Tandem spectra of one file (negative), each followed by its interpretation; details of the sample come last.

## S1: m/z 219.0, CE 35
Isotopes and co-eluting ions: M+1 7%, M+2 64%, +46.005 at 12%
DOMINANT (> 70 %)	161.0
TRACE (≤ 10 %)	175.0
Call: Composition C8H5Cl2O3-; not identified further. Elutes at 1.2 min.

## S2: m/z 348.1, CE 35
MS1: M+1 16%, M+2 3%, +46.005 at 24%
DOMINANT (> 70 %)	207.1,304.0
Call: Best ion formula, uncertain: C16H18N3O4S-. A better scan would help confirm this. Elutes at 1.2 min.

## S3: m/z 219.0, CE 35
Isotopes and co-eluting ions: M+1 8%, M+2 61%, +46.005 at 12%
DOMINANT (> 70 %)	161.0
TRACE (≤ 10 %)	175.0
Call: Composition C8H5Cl2O3-; not identified further. A better scan would help confirm this. Elutes at 1.2 min.

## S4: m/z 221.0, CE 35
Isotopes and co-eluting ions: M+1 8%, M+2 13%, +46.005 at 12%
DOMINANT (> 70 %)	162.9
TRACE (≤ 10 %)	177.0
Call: Best ion formula, uncertain: C8H5Cl2O3-. What was isolated is the M+2 isotope of that ion. Elutes at 1.2 min.

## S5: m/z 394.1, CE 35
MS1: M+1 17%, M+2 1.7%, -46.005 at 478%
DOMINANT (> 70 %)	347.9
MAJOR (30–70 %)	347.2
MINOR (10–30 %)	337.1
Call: Best ion formula, uncertain: C17H20N3O6S-. This ion alone may not settle the call. Elutes at 1.2 min.

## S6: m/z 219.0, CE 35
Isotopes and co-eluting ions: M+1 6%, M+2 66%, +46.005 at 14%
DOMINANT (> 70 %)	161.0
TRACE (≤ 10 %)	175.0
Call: Tentatively 2,4-Dichlorophenoxyacetic acid, O=C(O)COc1ccc(Cl)cc1Cl (C8H6Cl2O3, [M-H]-). Elutes at 1.1 min.

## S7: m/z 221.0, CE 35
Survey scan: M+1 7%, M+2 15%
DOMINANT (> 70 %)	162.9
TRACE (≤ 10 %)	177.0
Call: Composition C8H5Cl2O3-; not identified further. What was isolated is the M+2 isotope of that ion. Elutes at 1.1 min.

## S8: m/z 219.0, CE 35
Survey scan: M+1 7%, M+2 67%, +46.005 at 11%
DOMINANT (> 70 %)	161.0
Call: Best ion formula, uncertain: C8H5Cl2O3-. Elutes at 1.2 min.

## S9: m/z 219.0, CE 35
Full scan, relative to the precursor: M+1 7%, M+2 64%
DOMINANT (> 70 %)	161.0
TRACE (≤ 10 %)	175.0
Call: [M-H]- of C8H6Cl2O3; a weak lead is 2,4-Dichlorophenoxyacetic acid, O=C(O)COc1ccc(Cl)cc1Cl or something close to it. Elutes at 1.1 min.
Possible structures for C8H6Cl2O3 [M-H]- (probability): 2,4-Dichlorophenoxyacetic acid, O=C(O)COc1ccc(Cl)cc1Cl, p=28%; not listed, p=72%

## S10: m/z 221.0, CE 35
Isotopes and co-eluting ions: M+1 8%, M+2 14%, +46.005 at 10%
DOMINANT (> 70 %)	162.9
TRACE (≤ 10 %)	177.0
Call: Composition C8H5Cl2O3-; not identified further. What was isolated is the M+2 isotope of that ion. Elutes at 1.2 min.

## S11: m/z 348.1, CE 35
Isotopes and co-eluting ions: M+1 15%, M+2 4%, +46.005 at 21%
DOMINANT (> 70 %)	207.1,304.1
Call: [M-H]- of C16H19N3O4S; a weak lead is Ampicillin, CC1(C)SC2C(NC(=O)C(N)c3ccccc3)C(=O)N2C1C(=O)O or something close to it. A better scan would help confirm this. Elutes at 1.2 min.
Possible structures for C16H19N3O4S [M-H]- (probability): Ampicillin, CC1(C)SC2C(NC(=O)C(N)c3ccccc3)C(=O)N2C1C(=O)O, p=56%; CC1(C)SC2CN(NC(=O)Cc3ccccc3)C(=O)N2C1C(=O)O, p=6%; Penicillin T, CC1(C)SC2C(NC(=O)Cc3ccc(N)cc3)C(=O)N2C1C(=O)O, p=6%; cephradine, CC1=C(C(=O)O)N2C(=O)C(NC(=O)C(N)C3=CCC=CC3)C2SC1, p=4%; not listed, p=28%

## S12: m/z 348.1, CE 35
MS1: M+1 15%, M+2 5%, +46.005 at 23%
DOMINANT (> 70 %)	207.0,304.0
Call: [M-H]- of C16H19N3O4S; a weak lead is Ampicillin, CC1(C)SC2C(NC(=O)C(N)c3ccccc3)C(=O)N2C1C(=O)O or something close to it. A better scan would help confirm this. Elutes at 1.2 min.
Possible structures for C16H19N3O4S [M-H]- (probability): Ampicillin, CC1(C)SC2C(NC(=O)C(N)c3ccccc3)C(=O)N2C1C(=O)O, p=56%; CC1(C)SC2CN(NC(=O)Cc3ccccc3)C(=O)N2C1C(=O)O, p=6%; Penicillin T, CC1(C)SC2C(NC(=O)Cc3ccc(N)cc3)C(=O)N2C1C(=O)O, p=6%; cephradine, CC1=C(C(=O)O)N2C(=O)C(NC(=O)C(N)C3=CCC=CC3)C2SC1, p=4%; not listed, p=28%

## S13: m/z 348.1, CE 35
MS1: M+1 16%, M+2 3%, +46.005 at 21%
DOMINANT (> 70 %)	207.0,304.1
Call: [M-H]- of C16H19N3O4S; a weak lead is Ampicillin, CC1(C)SC2C(NC(=O)C(N)c3ccccc3)C(=O)N2C1C(=O)O or something close to it. A better scan would help confirm this. Elutes at 1.1 min.
Possible structures for C16H19N3O4S [M-H]- (probability): Ampicillin, CC1(C)SC2C(NC(=O)C(N)c3ccccc3)C(=O)N2C1C(=O)O, p=56%; CC1(C)SC2CN(NC(=O)Cc3ccccc3)C(=O)N2C1C(=O)O, p=6%; Penicillin T, CC1(C)SC2C(NC(=O)Cc3ccc(N)cc3)C(=O)N2C1C(=O)O, p=6%; cephradine, CC1=C(C(=O)O)N2C(=O)C(NC(=O)C(N)C3=CCC=CC3)C2SC1, p=4%; not listed, p=28%

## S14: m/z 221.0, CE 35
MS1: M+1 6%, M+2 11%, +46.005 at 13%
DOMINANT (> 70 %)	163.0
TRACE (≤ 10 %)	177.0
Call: Composition C8H5Cl2O3-; not identified further. What was isolated is the M+2 isotope of that ion. Elutes at 1.1 min.

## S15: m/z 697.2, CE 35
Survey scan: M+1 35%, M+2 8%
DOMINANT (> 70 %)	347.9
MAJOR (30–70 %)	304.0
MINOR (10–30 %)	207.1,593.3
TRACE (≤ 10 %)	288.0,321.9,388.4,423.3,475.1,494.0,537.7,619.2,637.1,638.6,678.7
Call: Best ion formula, uncertain: C32H37N6O8S2-. This ion alone may not settle the call. Elutes at 1.2 min.

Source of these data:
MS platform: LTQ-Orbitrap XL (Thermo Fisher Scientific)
Run details: a blank or control run
Project: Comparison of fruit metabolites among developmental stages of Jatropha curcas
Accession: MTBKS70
